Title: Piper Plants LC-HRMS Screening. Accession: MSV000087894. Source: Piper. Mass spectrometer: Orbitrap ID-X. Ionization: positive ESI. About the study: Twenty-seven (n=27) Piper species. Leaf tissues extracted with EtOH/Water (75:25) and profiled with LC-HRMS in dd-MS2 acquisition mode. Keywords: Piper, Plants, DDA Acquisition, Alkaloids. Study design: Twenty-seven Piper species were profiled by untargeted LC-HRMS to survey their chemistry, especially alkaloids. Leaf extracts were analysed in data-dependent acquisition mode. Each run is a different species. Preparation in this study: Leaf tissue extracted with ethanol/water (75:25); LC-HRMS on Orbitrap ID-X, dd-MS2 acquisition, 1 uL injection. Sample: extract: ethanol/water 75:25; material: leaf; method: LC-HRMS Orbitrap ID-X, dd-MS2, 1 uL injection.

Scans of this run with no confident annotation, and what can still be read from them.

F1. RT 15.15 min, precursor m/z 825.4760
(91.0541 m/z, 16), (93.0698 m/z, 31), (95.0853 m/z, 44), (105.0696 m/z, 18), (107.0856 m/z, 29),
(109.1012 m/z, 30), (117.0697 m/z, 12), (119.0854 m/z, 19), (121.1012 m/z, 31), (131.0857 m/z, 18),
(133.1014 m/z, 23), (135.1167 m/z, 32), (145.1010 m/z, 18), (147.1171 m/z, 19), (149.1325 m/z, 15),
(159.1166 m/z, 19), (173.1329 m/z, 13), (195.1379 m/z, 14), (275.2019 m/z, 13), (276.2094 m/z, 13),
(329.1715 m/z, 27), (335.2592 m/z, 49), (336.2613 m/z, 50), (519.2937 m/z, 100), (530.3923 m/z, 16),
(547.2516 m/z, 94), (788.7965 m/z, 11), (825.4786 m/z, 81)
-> Small ions: 173.1329 C13H17+, 159.1166 C12H15+, 149.1325 C11H17+, 147.1171 C11H15+, 145.1010 C11H13+, 135.1167 C10H15+, 133.1014 C10H13+, 131.0857 C10H11+, 121.1012 C9H13+, 119.0854 C9H11+, 117.0697 C9H9+, 109.1012 C8H13+, 107.0856 C8H11+, 105.0696 C8H9+, 95.0853 C7H11+, 93.0698 C7H9+, 91.0541 C7H7+. Commonly read as 91.0541 (benzyl or tropylium), though other structures fit.

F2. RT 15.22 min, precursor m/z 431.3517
(69.0696 m/z, 8) <C5H9+>, (71.0853 m/z, 9) <C5H11+>, (81.0696 m/z, 8) <C6H9+>, (83.0852 m/z, 5) <C6H11+>, (85.1009 m/z, 5) <C6H13+>,
(95.0852 m/z, 8) <C7H11+>, (109.1010 m/z, 5) <C8H13+>, (137.0598 m/z, 6) <C8H9O2+>, (151.0753 m/z, 30) <C9H11O2+>, (161.0597 m/z, 4) <C10H9O2+>,
(165.0549 m/z, 11) <C9H9O3+>, (165.0908 m/z, 11) <C10H13O2+>, (167.0703 m/z, 100) <C9H11O3+>, (175.0759 m/z, 5) <C11H11O2+>, (177.0912 m/z, 6) <C11H13O2+>,
(179.0705 m/z, 9) <C10H11O3+>, (179.1070 m/z, 5) <C11H15O2+>, (181.0857 m/z, 5) <C10H13O3+>, (189.0910 m/z, 9) <C12H13O2+>, (193.0861 m/z, 12) <C11H13O3+>,
(203.1068 m/z, 7) <C13H15O2+>, (207.1018 m/z, 13) <C12H15O3+>, (217.1229 m/z, 6) <C14H17O2+>, (221.1174 m/z, 6) <C13H17O3+>
-> Likely formula C28H46O3 ([M+H]+, ion C28H47O3+). (p = 0.75).
Candidates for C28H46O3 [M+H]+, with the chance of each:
- 0.25 CC(=CCC1=C(O)C(C)=C(C)C(=O)C1=O)CCCC(C)CCCC(C)CCCC(C)C
- 0.19 CC1=C(C)C2=C(CCC(C)(CCCC(C)CCCC(C)CCCC(C)C)O2)C(=O)C1=O
- 0.03 2-hexadecyl-2,7,8-trimethyl-3,4-dihydrochromene-5,6-dione, CCCCCCCCCCCCCCCCC1(C)CCC2=C(O1)C(C)=C(C)C(=O)C2=O
- 0.53 other

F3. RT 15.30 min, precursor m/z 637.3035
(433.2015 m/z, 5), (448.2255 m/z, 8), (458.2090 m/z, 5), (476.2164 m/z, 4) <C27H30N3O5+ loss of C10H11NO>, (496.4063 m/z, 5),
(503.2410 m/z, 4), (518.2304 m/z, 19), (519.2393 m/z, 4) <C32H31N4O3+ loss of C5H10O3>, (531.2381 m/z, 5) <C33H31N4O3+ loss of C4H10O3>, (547.2697 m/z, 23) <C34H35N4O3+ loss of C3H6O3>,
(549.2740 m/z, 6), (559.2692 m/z, 14) <C35H35N4O3+ loss of C2H6O3>, (573.2481 m/z, 5) <C35H33N4O4+ loss of C2H8O2>, (577.2783 m/z, 34) <C35H37N4O4+ loss of C2H4O2>, (591.2644 m/z, 15),
(609.2719 m/z, 9) <C35H37N4O6+ loss of C2H4>, (619.2910 m/z, 95) <C37H39N4O5+ loss of H2O>, (637.3008 m/z, 100) <precursor>
-> Best ion formula, uncertain: C37H41N4O6+. Likely class: Tetrapyrroles and derivatives. (p = 0.69)

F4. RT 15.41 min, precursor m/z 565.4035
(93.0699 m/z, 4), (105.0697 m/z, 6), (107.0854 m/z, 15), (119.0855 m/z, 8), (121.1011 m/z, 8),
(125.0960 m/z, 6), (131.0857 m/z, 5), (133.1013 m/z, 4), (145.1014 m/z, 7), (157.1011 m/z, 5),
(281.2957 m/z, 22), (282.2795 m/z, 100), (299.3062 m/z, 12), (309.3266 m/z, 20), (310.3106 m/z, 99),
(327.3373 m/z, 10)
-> Candidate ion formulas, none certain: C32H57N2O4S+ (score 0.16, explains 97%). Small ions: 157.1011 C12H13+, 145.1014 C11H13+, 125.0960 C8H13O+, 121.1011 C9H13+, 119.0855 C9H11+, 107.0854 C8H11+, 105.0697 C8H9+.

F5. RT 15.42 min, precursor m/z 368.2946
(66.8979 m/z, 4), (67.0541 m/z, 24) <C5H7+>, (67.0910 m/z, 4), (70.0648 m/z, 24) <C4H8N+>, (72.0806 m/z, 63) <C4H10N+>,
(79.0541 m/z, 10) <C6H7+>, (81.0333 m/z, 32) <C5H5O+>, (81.0696 m/z, 21) <C6H9+>, (83.0489 m/z, 8) <C5H7O+>, (91.0540 m/z, 88) <C7H7+>,
(93.0693 m/z, 5) <C7H9+>, (95.0489 m/z, 15) <C6H7O+>, (95.0854 m/z, 23) <C7H11+>, (97.0649 m/z, 5) <C6H9O+>, (98.0598 m/z, 81) <C5H8NO+>,
(101.0595 m/z, 4), (105.0696 m/z, 10) <C8H9+>, (107.0853 m/z, 6) <C8H11+>, (109.1007 m/z, 6) <C8H13+>, (117.0699 m/z, 21) <C9H9+>,
(119.0860 m/z, 5) <C9H11+>, (124.0760 m/z, 6) <C7H10NO+>, (131.0853 m/z, 29) <C10H11+>, (145.1011 m/z, 6) <C11H13+>, (152.1066 m/z, 8) <C9H14NO+>,
(210.1103 m/z, 41), (368.2956 m/z, 100) <precursor>
-> Best ion formula, uncertain: C25H38NO+. (p = 0.57)

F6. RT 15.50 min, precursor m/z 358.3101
(67.0544 m/z, 30) <C5H7+>, (69.0701 m/z, 10) <C5H9+>, (70.0653 m/z, 18) <C4H8N+>, (72.0810 m/z, 100) <C4H10N+>, (79.0545 m/z, 16) <C6H7+>,
(81.0701 m/z, 38) <C6H9+>, (91.0546 m/z, 9) <C7H7+>, (93.0702 m/z, 21) <C7H9+>, (95.0858 m/z, 36) <C7H11+>, (98.0604 m/z, 67) <C5H8NO+>,
(105.0705 m/z, 7) <C8H9+>, (107.0860 m/z, 16) <C8H11+>, (109.1016 m/z, 15) <C8H13+>, (119.0860 m/z, 8) <C9H11+>, (121.1016 m/z, 14) <C9H13+>,
(123.1170 m/z, 5) <C9H15+>, (124.0764 m/z, 11) <C7H10NO+>, (126.0920 m/z, 5) <C7H12NO+>, (133.1017 m/z, 8) <C10H13+>, (135.1175 m/z, 7) <C10H15+>,
(139.1003 m/z, 6), (147.1178 m/z, 6), (152.1079 m/z, 6)
-> Probably FA 20:4 amide of pyrrolidine, C24H39NO, as [M+H]+. (p = 0.78)

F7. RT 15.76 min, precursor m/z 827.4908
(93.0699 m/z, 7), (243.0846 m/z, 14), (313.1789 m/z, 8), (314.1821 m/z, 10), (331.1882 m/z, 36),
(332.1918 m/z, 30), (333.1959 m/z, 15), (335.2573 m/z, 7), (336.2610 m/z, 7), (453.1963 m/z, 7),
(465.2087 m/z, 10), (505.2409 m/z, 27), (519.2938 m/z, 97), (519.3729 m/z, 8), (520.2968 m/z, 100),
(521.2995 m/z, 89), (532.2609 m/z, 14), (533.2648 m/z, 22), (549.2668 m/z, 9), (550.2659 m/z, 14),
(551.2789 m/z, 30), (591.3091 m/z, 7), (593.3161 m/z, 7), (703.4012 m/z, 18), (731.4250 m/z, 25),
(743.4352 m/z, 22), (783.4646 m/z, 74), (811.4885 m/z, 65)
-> Small ions: 93.0699 C7H9+.

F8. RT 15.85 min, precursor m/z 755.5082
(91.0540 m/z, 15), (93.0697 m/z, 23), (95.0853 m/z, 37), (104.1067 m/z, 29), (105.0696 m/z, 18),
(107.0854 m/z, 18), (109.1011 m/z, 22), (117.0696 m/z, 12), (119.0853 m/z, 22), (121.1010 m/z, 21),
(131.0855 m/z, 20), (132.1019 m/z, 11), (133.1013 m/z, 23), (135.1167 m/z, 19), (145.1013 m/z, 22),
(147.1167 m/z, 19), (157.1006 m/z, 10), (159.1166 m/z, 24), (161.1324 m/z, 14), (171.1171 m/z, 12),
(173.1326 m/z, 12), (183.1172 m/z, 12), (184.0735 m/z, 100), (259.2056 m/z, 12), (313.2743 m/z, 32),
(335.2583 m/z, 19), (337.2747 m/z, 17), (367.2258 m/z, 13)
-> Small ions: 173.1326 C13H17+, 171.1171 C13H15+, 161.1324 C12H17+, 159.1166 C12H15+, 157.1006 C12H13+, 147.1167 C11H15+, 145.1013 C11H13+, 135.1167 C10H15+, 133.1013 C10H13+, 132.1019 C6H14NO2+, 131.0855 C10H11+, 121.1010 C9H13+, 119.0853 C9H11+, 117.0696 C9H9+, 109.1011 C8H13+, 107.0854 C8H11+, 105.0696 C8H9+, 104.1067 C5H14NO+, 95.0853 C7H11+, 93.0697 C7H9+, 91.0540 C7H7+. Commonly read as 104.1067 (choline), 91.0540 (benzyl or tropylium), though other structures fit.

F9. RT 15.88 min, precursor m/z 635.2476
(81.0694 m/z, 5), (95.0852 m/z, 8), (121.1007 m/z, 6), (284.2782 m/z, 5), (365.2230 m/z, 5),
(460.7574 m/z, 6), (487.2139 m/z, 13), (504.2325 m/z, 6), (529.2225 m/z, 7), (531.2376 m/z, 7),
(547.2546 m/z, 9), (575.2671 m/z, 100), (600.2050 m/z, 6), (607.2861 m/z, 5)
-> Small ions: 121.1007 C9H13+, 95.0852 C7H11+, 81.0694 C6H9+.

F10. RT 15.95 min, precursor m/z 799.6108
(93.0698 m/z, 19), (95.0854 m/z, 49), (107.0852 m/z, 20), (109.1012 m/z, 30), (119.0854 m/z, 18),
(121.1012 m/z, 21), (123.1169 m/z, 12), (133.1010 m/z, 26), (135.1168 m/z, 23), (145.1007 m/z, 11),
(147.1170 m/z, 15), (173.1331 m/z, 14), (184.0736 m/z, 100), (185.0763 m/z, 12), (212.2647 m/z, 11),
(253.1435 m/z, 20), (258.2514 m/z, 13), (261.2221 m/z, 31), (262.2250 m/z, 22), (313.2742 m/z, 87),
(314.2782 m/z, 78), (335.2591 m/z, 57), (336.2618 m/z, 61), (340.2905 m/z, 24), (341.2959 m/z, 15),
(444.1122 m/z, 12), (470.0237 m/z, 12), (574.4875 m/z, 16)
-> Small ions: 147.1170 C11H15+, 145.1007 C11H13+, 135.1168 C10H15+, 133.1010 C10H13+, 123.1169 C9H15+, 121.1012 C9H13+, 119.0854 C9H11+, 109.1012 C8H13+, 107.0852 C8H11+, 95.0854 C7H11+, 93.0698 C7H9+.

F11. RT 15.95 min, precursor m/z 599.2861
(81.0694 m/z, 30) <C6H9+>, (85.0644 m/z, 28) <C5H9O+>, (93.0695 m/z, 35) <C7H9+>, (95.0851 m/z, 24) <C7H11+>, (105.0694 m/z, 33) <C8H9+>,
(107.0851 m/z, 43) <C8H11+>, (109.1007 m/z, 26) <C8H13+>, (119.0851 m/z, 51) <C9H11+>, (121.1008 m/z, 49) <C9H13+>, (131.0850 m/z, 16) <C10H11+>,
(133.1008 m/z, 43) <C10H13+>, (135.1165 m/z, 19) <C10H15+>, (137.0958 m/z, 17) <C9H13O+>, (145.1008 m/z, 52) <C11H13+>, (147.1164 m/z, 28) <C11H15+>,
(157.1008 m/z, 33) <C12H13+>, (159.1162 m/z, 28) <C12H15+>, (165.0907 m/z, 35) <C10H13O2+>, (171.1165 m/z, 26) <C13H15+>, (173.1323 m/z, 22) <C13H17+>,
(183.1164 m/z, 18) <C14H15+>, (185.1324 m/z, 17) <C14H17+>, (197.1321 m/z, 22) <C15H17+>, (203.1424 m/z, 20) <C14H19O+>, (209.1322 m/z, 17) <C16H17+>,
(221.1536 m/z, 43) <C14H21O2+>, (539.2650 m/z, 100) <C31H39O8+ loss of C2H4O2>, (599.2847 m/z, 18) <precursor>
-> Best ion formula, uncertain: C33H43O10+. (p = 0.59)

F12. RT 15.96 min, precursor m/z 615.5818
(89.0593 m/z, 24), (133.0856 m/z, 11), (308.2948 m/z, 100) <C20H38NO+>
-> A weak lead: FA 16:1 amide of pyrrolidine, C20H37NO, [2M+H]+. Another ion of the same compound would help confirm this. (p = 0.51)

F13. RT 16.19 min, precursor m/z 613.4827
(81.0697 m/z, 70) <C6H9+>, (93.0697 m/z, 61) <C7H9+>, (95.0854 m/z, 69) <C7H11+>, (105.0696 m/z, 57) <C8H9+>, (107.0853 m/z, 47) <C8H11+>,
(109.1010 m/z, 50) <C8H13+>, (119.0854 m/z, 85) <C9H11+>, (121.1010 m/z, 66) <C9H13+>, (131.0854 m/z, 40) <C10H11+>, (133.1011 m/z, 72) <C10H13+>,
(135.1167 m/z, 33) <C10H15+>, (137.0598 m/z, 29) <C8H9O2+>, (143.0855 m/z, 32) <C11H11+>, (145.1012 m/z, 100) <C11H13+>, (147.1167 m/z, 62) <C11H15+>,
(157.1009 m/z, 51) <C12H13+>, (159.1166 m/z, 56) <C12H15+>, (161.1324 m/z, 25) <C12H17+>, (171.1170 m/z, 49) <C13H15+>, (173.1326 m/z, 49) <C13H17+>,
(175.1484 m/z, 26) <C13H19+>, (185.1326 m/z, 29) <C14H17+>, (187.1482 m/z, 27) <C14H19+>, (197.1322 m/z, 33) <C15H17+>, (199.1480 m/z, 28) <C15H19+>,
(209.1328 m/z, 34) <C16H17+>, (211.1483 m/z, 27) <C16H19+>, (613.4827 m/z, 26) <precursor>
-> Likely formula C39H64O5 ([M+H]+, ion C39H65O5+). A better scan would help confirm this. (p = 0.88)

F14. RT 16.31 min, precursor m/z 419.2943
(79.0541 m/z, 23) <C6H7+>, (81.0697 m/z, 67) <C6H9+>, (91.0540 m/z, 21) <C7H7+>, (93.0697 m/z, 54) <C7H9+>, (95.0853 m/z, 20) <C7H11+>,
(105.0697 m/z, 61) <C8H9+>, (107.0854 m/z, 51) <C8H11+>, (109.0647 m/z, 38) <C7H9O+>, (117.0696 m/z, 19) <C9H9+>, (119.0855 m/z, 64) <C9H11+>,
(121.1011 m/z, 28) <C9H13+>, (131.0855 m/z, 59) <C10H11+>, (133.1011 m/z, 56) <C10H13+>, (135.0803 m/z, 23) <C9H11O+>, (143.0855 m/z, 34) <C11H11+>,
(145.1013 m/z, 100) <C11H13+>, (147.1169 m/z, 19) <C11H15+>, (149.0235 m/z, 28), (155.0855 m/z, 14) <C12H11+>, (157.1012 m/z, 62) <C12H13+>,
(159.1169 m/z, 61) <C12H15+>, (169.1013 m/z, 22) <C13H13+>, (171.1169 m/z, 24) <C13H15+>, (181.1017 m/z, 15) <C14H13+>, (183.1172 m/z, 34) <C14H15+>,
(195.1169 m/z, 20) <C15H15+>, (197.1326 m/z, 16) <C15H17+>, (223.1487 m/z, 21) <C17H19+ loss of C12H20O2>
-> Best ion formula, uncertain: C29H39O2+. (p = 0.64)

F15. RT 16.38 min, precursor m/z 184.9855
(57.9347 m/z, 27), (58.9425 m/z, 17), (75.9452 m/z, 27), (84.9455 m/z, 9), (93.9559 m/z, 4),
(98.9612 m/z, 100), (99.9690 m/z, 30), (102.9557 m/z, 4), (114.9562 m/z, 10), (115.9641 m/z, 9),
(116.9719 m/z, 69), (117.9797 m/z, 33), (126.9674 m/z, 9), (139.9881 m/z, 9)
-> Likely inorganic or metal-containing ion. (p = 0.80)

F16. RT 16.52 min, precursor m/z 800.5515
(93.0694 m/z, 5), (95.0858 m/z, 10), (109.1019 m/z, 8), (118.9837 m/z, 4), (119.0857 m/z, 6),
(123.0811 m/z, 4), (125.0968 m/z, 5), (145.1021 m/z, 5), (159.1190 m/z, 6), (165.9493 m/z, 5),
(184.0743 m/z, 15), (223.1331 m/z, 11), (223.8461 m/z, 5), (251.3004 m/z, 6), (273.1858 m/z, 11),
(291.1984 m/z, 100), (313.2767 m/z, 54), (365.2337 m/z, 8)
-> Small ions: 119.0857 C9H11+, 95.0858 C7H11+.

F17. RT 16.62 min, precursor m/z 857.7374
(95.0856 m/z, 5) <C7H11+>, (149.0961 m/z, 6) <C10H13O+>, (163.1118 m/z, 22) <C11H15O+>, (165.0911 m/z, 100) <C10H13O2+>, (175.1115 m/z, 7) <C12H15O+>,
(177.0914 m/z, 6) <C11H13O2+>, (191.1065 m/z, 10) <C12H15O2+>, (205.1223 m/z, 16) <C13H17O2+>, (219.1387 m/z, 7), (233.1535 m/z, 4) <C15H21O2+>,
(275.2009 m/z, 4) <C18H27O2+>, (401.3397 m/z, 4) <C27H45O2+>, (411.3643 m/z, 4), (429.3724 m/z, 73) <C29H49O2+>
-> Best ion formula, uncertain: C58H97O4+. Another ion of the same compound would help confirm this. (p = 0.84)

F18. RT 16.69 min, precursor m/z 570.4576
(81.0702 m/z, 6) <C6H9+>, (87.0444 m/z, 5) <C4H7O2+>, (89.0601 m/z, 100) <C4H9O2+>, (93.0703 m/z, 7) <C7H9+>, (105.0703 m/z, 6) <C8H9+>,
(107.0859 m/z, 7) <C8H11+>, (109.1017 m/z, 8) <C8H13+>, (119.0863 m/z, 12) <C9H11+>, (120.0897 m/z, 7), (121.1017 m/z, 7) <C9H13+>,
(133.0867 m/z, 53) <C6H13O3+>, (133.1016 m/z, 7) <C10H13+>, (134.1055 m/z, 6), (143.0864 m/z, 5), (145.1021 m/z, 11),
(146.1058 m/z, 7), (147.1173 m/z, 4) <C11H15+>, (157.1022 m/z, 6), (158.1063 m/z, 5), (159.1173 m/z, 5) <C12H15+>,
(171.1176 m/z, 5) <C13H15+>, (172.1220 m/z, 5), (177.1132 m/z, 6), (184.1218 m/z, 4), (186.1377 m/z, 4),
(198.1380 m/z, 4)
-> Likely formula C29H60O9 ([M+NH4]+, ion C29H64NO9+). Likely class: Organooxygen compounds. A better scan would help confirm this. (p = 0.88).
Candidates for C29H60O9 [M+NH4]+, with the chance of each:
- 0.21 CCCCCCCCCCCC(C)OCCOCCOCCOCCOCCOCCOCCOCCO
- 0.11 CCCCCCCCCCCCCOCCOCCOCCOCCOCCOCCOCCOCCO
- 0.03 CCCCCCCCCCC(CC)OCCOCCOCCOCCOCCOCCOCCOCCO (in silico)
- 0.03 CCCCCCC(CCCCCC)OCCOCCOCCOCCOCCOCCOCCOCCO (in silico)
- 0.62 other

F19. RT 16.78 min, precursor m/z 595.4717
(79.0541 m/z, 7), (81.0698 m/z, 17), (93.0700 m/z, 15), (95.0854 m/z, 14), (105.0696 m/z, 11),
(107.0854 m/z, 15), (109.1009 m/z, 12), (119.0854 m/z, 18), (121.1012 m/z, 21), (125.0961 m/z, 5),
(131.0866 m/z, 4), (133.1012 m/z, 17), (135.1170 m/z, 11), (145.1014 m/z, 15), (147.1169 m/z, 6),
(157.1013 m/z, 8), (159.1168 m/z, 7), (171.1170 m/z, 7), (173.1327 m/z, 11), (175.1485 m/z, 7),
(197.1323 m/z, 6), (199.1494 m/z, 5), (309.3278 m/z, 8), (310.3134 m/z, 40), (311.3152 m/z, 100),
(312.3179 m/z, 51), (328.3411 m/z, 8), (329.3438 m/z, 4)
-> Best ion formula, uncertain: C39H63O4+. Another ion of the same compound would help confirm this. Much of the strong signal is not assigned to this ion.
